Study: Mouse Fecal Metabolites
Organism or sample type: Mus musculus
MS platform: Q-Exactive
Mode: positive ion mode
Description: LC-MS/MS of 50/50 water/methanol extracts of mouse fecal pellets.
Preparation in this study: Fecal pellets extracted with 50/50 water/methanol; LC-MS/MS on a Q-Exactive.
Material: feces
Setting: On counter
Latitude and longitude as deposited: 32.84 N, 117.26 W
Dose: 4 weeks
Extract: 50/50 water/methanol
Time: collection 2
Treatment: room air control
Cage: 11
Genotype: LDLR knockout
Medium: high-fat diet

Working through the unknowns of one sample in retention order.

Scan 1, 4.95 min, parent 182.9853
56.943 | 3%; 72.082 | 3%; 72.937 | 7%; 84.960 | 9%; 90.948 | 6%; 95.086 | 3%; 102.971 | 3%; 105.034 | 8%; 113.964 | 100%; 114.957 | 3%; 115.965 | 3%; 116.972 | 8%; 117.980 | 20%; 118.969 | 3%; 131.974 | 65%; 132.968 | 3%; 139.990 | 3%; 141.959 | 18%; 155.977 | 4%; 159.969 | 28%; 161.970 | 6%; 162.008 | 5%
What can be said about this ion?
Likely inorganic or metal-containing ion. Estimated probability 0.80.

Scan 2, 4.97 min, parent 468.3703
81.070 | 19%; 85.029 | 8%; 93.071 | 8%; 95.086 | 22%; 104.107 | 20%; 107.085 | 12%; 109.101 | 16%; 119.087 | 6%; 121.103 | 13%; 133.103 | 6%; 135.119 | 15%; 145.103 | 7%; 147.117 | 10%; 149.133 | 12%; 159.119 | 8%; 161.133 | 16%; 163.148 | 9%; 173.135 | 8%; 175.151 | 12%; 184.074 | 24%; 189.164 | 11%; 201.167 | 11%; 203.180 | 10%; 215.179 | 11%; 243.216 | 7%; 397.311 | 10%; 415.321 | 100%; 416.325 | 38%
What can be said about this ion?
C27H50NO5+; most likely C27H46O5 as [M+NH4]+. No structure assigned. Estimated probability 0.86.
Fragment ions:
  81.070: C6H9+
  85.029: C4H5O2+
  93.071: C7H9+
  95.086: C7H11+
  107.085: C8H11+
  109.101: C8H13+
  147.117: C11H15+
  149.133: C11H17+
  161.133: C12H17+
  163.148: C12H19+
  184.074: C9H12O4+•
  189.164: C14H21+
  203.180: C15H23+
  215.179: C16H23+
  397.311: C27H41O2+ (loss of H9NO3)
  415.321: C27H43O3+ (loss of 2 H2O + NH3)

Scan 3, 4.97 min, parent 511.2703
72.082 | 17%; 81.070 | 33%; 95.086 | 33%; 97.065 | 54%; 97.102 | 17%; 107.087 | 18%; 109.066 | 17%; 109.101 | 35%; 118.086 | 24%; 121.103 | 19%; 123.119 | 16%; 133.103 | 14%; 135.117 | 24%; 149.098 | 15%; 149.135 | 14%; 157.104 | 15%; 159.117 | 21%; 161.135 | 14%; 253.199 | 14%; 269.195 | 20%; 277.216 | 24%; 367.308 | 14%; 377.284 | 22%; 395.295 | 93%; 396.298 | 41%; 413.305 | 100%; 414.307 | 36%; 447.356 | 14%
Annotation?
Ion formula probably C27H43O7S+. This scan alone may not settle the call.

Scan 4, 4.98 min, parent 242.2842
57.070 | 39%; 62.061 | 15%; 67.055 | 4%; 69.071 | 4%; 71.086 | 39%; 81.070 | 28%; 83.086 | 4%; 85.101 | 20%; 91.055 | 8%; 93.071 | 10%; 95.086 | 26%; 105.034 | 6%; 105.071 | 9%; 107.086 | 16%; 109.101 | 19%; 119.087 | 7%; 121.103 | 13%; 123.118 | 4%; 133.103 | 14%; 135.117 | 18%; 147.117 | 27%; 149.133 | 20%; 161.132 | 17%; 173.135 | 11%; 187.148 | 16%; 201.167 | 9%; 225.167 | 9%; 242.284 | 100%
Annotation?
Composition C16H36N+; not identified further. This scan alone may not settle the call.

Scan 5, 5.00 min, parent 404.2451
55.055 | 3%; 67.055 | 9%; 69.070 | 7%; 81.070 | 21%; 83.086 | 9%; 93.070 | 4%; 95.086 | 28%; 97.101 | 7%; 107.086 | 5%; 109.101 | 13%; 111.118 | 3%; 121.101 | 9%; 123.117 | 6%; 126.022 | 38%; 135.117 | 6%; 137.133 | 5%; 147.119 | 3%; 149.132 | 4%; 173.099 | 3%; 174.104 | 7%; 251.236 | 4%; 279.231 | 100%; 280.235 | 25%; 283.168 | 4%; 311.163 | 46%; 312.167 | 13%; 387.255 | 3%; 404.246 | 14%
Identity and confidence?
Tentatively the lipid FA 18:2;O amide of taurine (C20H37NO5S, [M+H]+). Estimated probability 0.67.
Fragment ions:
  67.055: C5H7+
  69.070: C5H9+
  81.070: C6H9+
  83.086: C6H11+
  93.070: C7H9+
  95.086: C7H11+
  97.101: C7H13+
  107.086: C8H11+
  109.101: C8H13+
  121.101: C9H13+
  123.117: C9H15+
  126.022: C2H8NO3S+
  135.117: C10H15+
  137.133: C10H17+
  149.132: C11H17+
  279.231: C18H31O2+
  404.246: C20H38NO5S+ precursor

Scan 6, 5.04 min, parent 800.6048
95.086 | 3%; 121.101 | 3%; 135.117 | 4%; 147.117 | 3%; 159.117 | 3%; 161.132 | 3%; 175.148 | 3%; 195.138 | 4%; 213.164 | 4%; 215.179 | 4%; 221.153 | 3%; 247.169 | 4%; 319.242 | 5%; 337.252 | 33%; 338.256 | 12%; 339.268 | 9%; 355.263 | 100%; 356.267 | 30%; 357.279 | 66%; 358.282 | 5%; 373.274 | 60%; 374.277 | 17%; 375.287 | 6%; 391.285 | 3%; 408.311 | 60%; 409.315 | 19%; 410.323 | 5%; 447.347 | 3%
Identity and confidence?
Ion formula probably C48H82NO8+. Another ion of the same compound would help confirm this. Estimated probability 0.77.
Fragment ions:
  135.117: C10H15+
  213.164: C16H21+
  319.242: C24H31+
  337.252: C24H33O+
  339.268: C24H35O+
  355.263: C24H35O2+
  357.279: C24H37O2+
  373.274: C24H37O3+
  408.311: C24H42NO4+

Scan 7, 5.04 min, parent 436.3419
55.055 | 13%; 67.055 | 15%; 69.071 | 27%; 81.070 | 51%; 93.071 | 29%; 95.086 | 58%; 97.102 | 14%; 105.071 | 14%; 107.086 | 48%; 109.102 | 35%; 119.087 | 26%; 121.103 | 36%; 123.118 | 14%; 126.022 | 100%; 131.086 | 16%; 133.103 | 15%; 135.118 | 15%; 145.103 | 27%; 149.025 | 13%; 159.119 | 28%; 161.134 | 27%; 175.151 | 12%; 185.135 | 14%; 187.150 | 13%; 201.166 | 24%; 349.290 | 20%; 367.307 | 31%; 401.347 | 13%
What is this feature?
Composition C26H46NO4+; not identified further. This scan alone may not settle the call.

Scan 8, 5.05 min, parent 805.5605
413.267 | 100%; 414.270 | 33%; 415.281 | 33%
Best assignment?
Tentatively CC(CCC(=O)O)C1CCC2C3C(O)CC4CC(OC(=O)CCC(C)C5CCC6C7C(O)CC8CC(O)CCC8(C)C7CC(O)C56C)CCC4(C)C3CCC12C or a related isomer (C48H78O8, [M+Na]+). Another ion of the same compound would help confirm this. Estimated probability 0.50.
Fragment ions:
  413.267: C24H38NaO4+
  415.281: C24H40NaO4+

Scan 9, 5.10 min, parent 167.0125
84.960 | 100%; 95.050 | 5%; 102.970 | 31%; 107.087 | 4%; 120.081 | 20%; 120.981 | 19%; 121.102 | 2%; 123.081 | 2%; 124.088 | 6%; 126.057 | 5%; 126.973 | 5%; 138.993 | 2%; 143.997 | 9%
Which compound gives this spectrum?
Reads as calcium adduct ion (CaC5H7N2O2+). This scan alone may not settle the call. Estimated probability 0.86.

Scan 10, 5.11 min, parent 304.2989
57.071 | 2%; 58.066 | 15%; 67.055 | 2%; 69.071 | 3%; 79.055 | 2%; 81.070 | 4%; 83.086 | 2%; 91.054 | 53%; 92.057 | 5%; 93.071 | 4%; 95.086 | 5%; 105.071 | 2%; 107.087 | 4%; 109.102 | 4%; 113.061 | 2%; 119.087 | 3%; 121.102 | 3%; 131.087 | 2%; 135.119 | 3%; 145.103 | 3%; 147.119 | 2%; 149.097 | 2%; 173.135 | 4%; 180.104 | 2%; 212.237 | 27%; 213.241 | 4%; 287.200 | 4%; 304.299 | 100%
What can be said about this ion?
[M]+ of C21H38N; probably Benzododecinium, CCCCCCCCCCCC[N+](C)(C)Cc1ccccc1 or a near isomer. Estimated probability 0.87.
Fragment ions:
  58.066: C3H8N+
  67.055: C5H7+
  69.071: C5H9+
  79.055: C6H7+
  81.070: C6H9+
  83.086: C6H11+
  91.054: C7H7+
  93.071: C7H9+
  95.086: C7H11+
  107.087: C8H11+
  212.237: C14H30N+ (loss of C7H8)
  304.299: C21H38N+ precursor
Candidates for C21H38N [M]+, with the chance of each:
  Benzododecinium, CCCCCCCCCCCC[N+](C)(C)Cc1ccccc1 (0.87)
  none of these (0.13)

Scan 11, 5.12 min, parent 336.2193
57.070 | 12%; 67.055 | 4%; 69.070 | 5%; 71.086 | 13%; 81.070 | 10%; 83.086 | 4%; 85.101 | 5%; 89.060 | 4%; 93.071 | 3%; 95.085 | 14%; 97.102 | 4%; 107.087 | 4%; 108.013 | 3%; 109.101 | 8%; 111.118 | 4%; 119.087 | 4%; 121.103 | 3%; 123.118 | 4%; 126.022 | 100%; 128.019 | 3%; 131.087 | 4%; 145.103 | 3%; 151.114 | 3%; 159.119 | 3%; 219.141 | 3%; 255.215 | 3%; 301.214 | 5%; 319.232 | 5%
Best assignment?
C16H34NO4S+; most likely C16H33NO4S as [M+H]+. No structure assigned. Estimated probability 0.86.
Fragment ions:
  57.070: C4H9+
  67.055: C5H7+
  69.070: C5H9+
  71.086: C5H11+
  81.070: C6H9+
  85.101: C6H13+
  95.085: C7H11+
  109.101: C8H13+
  126.022: C2H8NO3S+
Candidates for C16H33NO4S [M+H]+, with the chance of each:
  N-tetradecanoyl-taurine, CCCCCCCCCCCCCC(=O)NCCS(=O)(=O)O (0.49)
  none of these (0.51)

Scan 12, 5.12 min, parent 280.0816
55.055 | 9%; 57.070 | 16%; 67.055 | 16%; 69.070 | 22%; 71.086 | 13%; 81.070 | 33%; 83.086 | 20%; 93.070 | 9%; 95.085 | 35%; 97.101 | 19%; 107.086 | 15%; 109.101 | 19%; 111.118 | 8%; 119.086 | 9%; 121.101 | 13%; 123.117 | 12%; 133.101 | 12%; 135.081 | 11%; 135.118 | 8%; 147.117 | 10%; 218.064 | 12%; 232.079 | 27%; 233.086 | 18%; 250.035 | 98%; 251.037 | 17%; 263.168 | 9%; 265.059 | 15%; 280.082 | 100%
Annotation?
Tentative formulas, best first: C13H14NO6+ (77% of fragment height); C14H18NOS2+ (95% of fragment height). If right, neutral C13H13NO6, [M+H]+. Under C13H14NO6+: fragments: 250.035 C11H8NO6+, 135.081 C9H11O+, 133.101 C10H13+, 119.086 C9H11+, 107.086 C8H11+, 95.085 C7H11+, 93.070 C7H9+, 81.070 C6H9+, 69.070 C5H9+, 67.055 C5H7+, 57.070 C4H9+, 55.055 C4H7+. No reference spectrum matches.

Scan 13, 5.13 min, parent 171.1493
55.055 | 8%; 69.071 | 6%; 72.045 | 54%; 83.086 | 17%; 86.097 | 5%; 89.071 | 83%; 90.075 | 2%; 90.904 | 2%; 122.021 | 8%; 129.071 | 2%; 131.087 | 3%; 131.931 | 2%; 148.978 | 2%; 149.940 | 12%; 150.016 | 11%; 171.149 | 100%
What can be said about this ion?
C9H19N2O+; most likely C9H18N2O as [M+H]+. No structure assigned. Estimated probability 0.87.
Fragment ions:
  55.055: C4H7+
  69.071: C5H9+
  72.045: C3H6NO+ (loss of C6H13N)
  83.086: C6H11+ (loss of C3H8N2O)
  86.097: C5H12N+ (loss of C4H7NO)
  89.071: C3H9N2O+ (loss of C6H10)
  171.149: C9H19N2O+ precursor
Candidates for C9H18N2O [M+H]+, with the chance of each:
  3-Cyclohexyl-1,1-dimethylurea, CN(C)C(=O)NC1CCCCC1 (0.16)
  none of these (0.84)

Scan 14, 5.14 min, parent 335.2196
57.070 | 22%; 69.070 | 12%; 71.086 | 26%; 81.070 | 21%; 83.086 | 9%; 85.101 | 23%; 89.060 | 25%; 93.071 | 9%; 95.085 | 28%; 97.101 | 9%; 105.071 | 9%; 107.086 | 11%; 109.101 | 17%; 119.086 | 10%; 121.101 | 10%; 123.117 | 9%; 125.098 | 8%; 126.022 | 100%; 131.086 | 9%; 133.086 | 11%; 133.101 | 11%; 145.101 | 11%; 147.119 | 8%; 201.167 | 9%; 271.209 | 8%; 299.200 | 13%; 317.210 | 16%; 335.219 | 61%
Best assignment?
Precursor loses H2O to 317.210, 2 H2O to 299.200. Fragments with one fitting formula: 133.101 C10H13+, 133.086 C6H13O3+, 131.086 C10H11+, 123.117 C9H15+, 121.101 C9H13+, 119.086 C9H11+, 109.101 C8H13+, 107.086 C8H11+, 97.101 C7H13+, 95.085 C7H11+, 93.071 C7H9+, 89.060 C4H9O2+, 85.101 C6H13+, 83.086 C6H11+, 81.070 C6H9+, 71.086 C5H11+, 69.070 C5H9+, 57.070 C4H9+. Possible markers: 89.060 (polyethylene glycol unit). No confident formula. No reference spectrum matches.

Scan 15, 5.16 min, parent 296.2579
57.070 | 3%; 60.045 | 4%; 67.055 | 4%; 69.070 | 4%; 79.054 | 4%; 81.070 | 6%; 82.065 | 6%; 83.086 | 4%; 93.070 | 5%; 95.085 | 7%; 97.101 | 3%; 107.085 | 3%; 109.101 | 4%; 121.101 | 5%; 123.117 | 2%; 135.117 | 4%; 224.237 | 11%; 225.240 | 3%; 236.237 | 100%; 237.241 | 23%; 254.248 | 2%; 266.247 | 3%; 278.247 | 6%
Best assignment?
Probably Cer 18:1;O2, C18H35NO3, as [M+H-H2O]+. Estimated probability 0.85.
Fragment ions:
  67.055: C5H7+
  81.070: C6H9+
  82.065: C5H8N+
  93.070: C7H9+
  95.085: C7H11+
  109.101: C8H13+
  121.101: C9H13+
  135.117: C10H15+
  224.237: C15H30N+ (loss of C3H4O2)
  236.237: C16H30N+ (loss of C2H4O2)
  278.247: C18H32NO+ (loss of H2O)

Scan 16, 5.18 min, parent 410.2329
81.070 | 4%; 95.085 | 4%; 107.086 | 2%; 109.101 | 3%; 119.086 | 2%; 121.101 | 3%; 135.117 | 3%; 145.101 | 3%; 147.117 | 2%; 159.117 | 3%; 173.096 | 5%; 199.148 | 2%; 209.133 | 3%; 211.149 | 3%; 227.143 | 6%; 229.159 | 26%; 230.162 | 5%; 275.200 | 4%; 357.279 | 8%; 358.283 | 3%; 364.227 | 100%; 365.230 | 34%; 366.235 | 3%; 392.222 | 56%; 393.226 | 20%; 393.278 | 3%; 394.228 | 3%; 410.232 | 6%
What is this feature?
C25H32NO4+; most likely C25H31NO4 as [M+H]+. No structure assigned. Estimated probability 0.87.
Fragment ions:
  173.096: C12H13O+
  227.143: C16H19O+
  229.159: C16H21O+
  364.227: C24H30NO2+ (loss of CH2O2)
  392.222: C25H30NO3+ (loss of H2O)
  410.232: C25H32NO4+ precursor

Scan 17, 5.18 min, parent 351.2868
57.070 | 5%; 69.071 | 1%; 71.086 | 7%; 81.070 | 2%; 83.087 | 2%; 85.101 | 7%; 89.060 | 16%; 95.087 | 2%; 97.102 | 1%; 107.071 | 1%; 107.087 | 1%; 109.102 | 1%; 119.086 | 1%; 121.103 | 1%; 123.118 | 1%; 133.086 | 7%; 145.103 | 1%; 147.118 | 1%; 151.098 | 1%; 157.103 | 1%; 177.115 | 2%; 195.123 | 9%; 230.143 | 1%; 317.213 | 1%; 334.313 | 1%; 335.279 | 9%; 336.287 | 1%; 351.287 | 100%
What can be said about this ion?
C20H40NaO3+; most likely C20H40O3 as [M+Na]+. No structure assigned. Estimated probability 0.87.
Fragment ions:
  57.070: C4H9+
  69.071: C5H9+
  71.086: C5H11+
  81.070: C6H9+
  83.087: C6H11+
  85.101: C6H13+
  95.087: C7H11+
  107.087: C8H11+
  109.102: C8H13+
  119.086: C9H11+
  351.287: C20H40NaO3+ precursor

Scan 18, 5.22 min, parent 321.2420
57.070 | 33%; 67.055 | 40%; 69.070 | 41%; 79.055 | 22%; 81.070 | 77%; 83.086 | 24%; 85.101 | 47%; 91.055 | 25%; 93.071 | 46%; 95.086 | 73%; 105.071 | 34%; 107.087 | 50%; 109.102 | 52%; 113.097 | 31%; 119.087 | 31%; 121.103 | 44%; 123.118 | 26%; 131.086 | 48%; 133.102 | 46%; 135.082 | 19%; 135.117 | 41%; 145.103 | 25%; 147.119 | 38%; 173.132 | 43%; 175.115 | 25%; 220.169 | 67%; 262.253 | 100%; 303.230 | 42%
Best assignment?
Composition C20H33O3+; not identified further. Estimated probability 1.00.
Fragment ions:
  57.070: C4H9+
  67.055: C5H7+
  69.070: C5H9+
  79.055: C6H7+
  81.070: C6H9+
  83.086: C6H11+
  85.101: C6H13+
  91.055: C7H7+
  93.071: C7H9+
  95.086: C7H11+
  131.086: C10H11+
  133.102: C10H13+
  135.117: C10H15+
  173.132: C13H17+

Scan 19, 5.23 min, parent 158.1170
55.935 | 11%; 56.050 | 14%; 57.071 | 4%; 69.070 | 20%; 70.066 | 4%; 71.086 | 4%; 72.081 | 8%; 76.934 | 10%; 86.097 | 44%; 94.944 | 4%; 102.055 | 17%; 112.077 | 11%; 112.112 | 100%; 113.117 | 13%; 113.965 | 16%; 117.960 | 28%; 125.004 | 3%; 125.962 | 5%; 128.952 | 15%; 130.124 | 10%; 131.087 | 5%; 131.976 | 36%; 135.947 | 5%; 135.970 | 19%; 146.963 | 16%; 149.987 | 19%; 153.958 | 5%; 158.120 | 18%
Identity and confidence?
C8H16NO2+; most likely C8H15NO2 as [M+H]+. No structure assigned. Estimated probability 0.87.
Fragment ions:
  56.050: C3H6N+
  69.070: C5H9+ (loss of C3H7NO2)
  71.086: C5H11+ (loss of C3H5NO2)
  72.081: C4H10N+ (loss of C4H6O2)
  86.097: C5H12N+ (loss of C3H4O2)
  102.055: C4H8NO2+ (loss of C4H8)
  112.112: C7H14N+ (loss of CH2O2)
